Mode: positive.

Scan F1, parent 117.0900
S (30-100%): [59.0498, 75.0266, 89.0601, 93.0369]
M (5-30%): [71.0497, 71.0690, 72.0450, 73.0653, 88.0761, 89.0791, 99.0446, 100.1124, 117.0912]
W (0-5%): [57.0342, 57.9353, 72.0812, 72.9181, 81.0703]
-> Ion formula C6H13O2+; adduct and structure open. Much of the strong signal is not assigned to this ion. tR 358 s.

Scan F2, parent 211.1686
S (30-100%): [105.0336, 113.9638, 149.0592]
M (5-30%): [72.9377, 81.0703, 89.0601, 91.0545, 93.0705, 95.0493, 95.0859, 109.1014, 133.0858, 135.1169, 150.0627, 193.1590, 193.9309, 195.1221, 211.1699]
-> C13H23O2+; most likely C13H22O2 as [M+H]+. No structure assigned. tR 360 s.

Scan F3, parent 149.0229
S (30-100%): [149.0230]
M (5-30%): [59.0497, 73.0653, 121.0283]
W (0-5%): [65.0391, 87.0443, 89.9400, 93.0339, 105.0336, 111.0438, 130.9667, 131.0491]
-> Ion formula C8H5O3+; adduct and structure open. Possibly formed in the source. tR 359 s.

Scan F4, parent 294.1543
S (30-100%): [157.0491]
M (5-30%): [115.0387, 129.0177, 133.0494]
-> [M+NH4]+ of C12H20O7, probably Triethyl citrate, CCOC(=O)CC(O)(CC(=O)OCC)C(=O)OCC. Class: Carboxylic acids and derivatives. (p = 0.88). tR 354 s.
Chance of each structure for C12H20O7 [M+NH4]+: Triethyl citrate, CCOC(=O)CC(O)(CC(=O)OCC)C(=O)OCC: 88% | something else: 12%
Assigned peaks: 115.0387 C5H7O3+ | 129.0177 C5H5O4+ | 133.0494 C5H9O4+ | 157.0491 C7H9O4+

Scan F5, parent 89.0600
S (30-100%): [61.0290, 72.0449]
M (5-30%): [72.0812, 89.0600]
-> Best ion formula, uncertain: C4H9O2+. A better scan would help confirm this. tR 360 s.

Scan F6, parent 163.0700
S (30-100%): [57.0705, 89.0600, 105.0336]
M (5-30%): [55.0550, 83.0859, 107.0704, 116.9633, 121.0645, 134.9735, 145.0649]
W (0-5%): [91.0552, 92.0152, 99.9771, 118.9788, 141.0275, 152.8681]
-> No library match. No confident formula. By mass alone: 107.0704 C4H11O3+, 89.0600 C4H9O2+. Commonly read as 89.0600 (polyethylene glycol unit), though other structures fit. tR 356 s.

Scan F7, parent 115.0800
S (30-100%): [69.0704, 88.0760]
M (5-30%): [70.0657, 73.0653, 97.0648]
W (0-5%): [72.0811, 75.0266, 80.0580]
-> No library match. No confident formula. tR 355 s.

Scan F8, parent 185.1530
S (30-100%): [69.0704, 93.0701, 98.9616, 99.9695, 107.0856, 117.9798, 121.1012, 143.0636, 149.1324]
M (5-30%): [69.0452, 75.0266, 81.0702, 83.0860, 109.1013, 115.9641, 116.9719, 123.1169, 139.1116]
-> C11H21O2+; most likely C11H20O2 as [M+H]+. No structure assigned. Much of the strong signal is not assigned to this ion. tR 359 s.

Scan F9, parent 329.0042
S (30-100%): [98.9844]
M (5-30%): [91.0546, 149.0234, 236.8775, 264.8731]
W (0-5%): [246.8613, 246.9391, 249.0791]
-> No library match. Formula candidates: C12H10O9P+ (57% of fragment height). If C12H10O9P+: peaks explained: 149.0234 C8H5O3+, 98.9844 H4O4P+, 91.0546 C7H7+. tR 353 s.

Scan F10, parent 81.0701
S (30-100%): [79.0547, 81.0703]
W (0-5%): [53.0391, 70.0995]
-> Best ion formula, uncertain: C6H9+. tR 355 s.

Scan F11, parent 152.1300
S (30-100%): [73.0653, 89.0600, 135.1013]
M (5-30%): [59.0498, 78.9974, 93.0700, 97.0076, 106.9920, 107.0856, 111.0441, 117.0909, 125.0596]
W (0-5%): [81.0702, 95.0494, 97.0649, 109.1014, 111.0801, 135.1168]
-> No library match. No confident formula. By mass alone: 107.0856 C8H11+, 93.0700 C7H9+. tR 356 s.

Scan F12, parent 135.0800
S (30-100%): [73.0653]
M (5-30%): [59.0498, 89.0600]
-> Ion formula C9H11O+; adduct and structure open. tR 359 s.

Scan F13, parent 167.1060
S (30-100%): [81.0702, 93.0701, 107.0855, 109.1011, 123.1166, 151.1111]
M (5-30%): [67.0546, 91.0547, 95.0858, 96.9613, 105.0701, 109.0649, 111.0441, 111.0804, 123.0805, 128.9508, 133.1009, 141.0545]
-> C10H15O2+; most likely C10H14O2 as [M+H]+. No structure assigned. (p = 0.76). tR 357 s.
Chance of each structure for C10H14O2 [M+H]+: Nepetalactone, CC1=COC(=O)C2C(C)CCC12: 7% | Wine lactone, CC1=CC2OC(=O)C(C)C2CC1: 4% | something else: 89%
Assigned peaks: 67.0546 C5H7+ | 81.0702 C6H9+ | 91.0547 C7H7+ | 93.0701 C7H9+ | 95.0858 C7H11+ | 105.0701 C8H9+ | 107.0855 C8H11+ | 109.0649 C7H9O+ | 109.1011 C8H13+ | 111.0441 C6H7O2+ | 111.0804 C7H11O+ | 123.0805 C8H11O+ | 123.1166 C9H15+

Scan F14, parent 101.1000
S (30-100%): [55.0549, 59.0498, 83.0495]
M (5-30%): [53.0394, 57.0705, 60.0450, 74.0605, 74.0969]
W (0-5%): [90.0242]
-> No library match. No confident formula. tR 356 s.

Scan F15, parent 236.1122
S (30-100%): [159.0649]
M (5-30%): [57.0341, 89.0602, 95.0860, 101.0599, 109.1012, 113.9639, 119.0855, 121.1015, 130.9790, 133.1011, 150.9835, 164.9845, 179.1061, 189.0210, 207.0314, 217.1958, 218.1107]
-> Tentatively triacetin, CC(=O)OCC(COC(C)=O)OC(C)=O (C9H14O6, [M+NH4]+). (p = 0.55). tR 354 s.
Chance of each structure for C9H14O6 [M+NH4]+: triacetin, CC(=O)OCC(COC(C)=O)OC(C)=O: 55% | 1,1-diacetyloxypropan-2-yl acetate, CC(=O)OC(C)C(OC(C)=O)OC(C)=O: 8% | something else: 37%
Assigned peaks: 57.0341 C3H5O+ | 89.0602 C4H9O2+ | 95.0860 C7H11+ | 101.0599 C5H9O2+ | 109.1012 C8H13+ | 159.0649 C7H11O4+

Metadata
Listed for the study as a whole: Bacteria, Fungi
Mass spectrometer: Q Exactive Plus
Sample: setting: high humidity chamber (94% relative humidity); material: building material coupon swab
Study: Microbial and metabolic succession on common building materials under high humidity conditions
Tags: metabolomics, built environment
Repository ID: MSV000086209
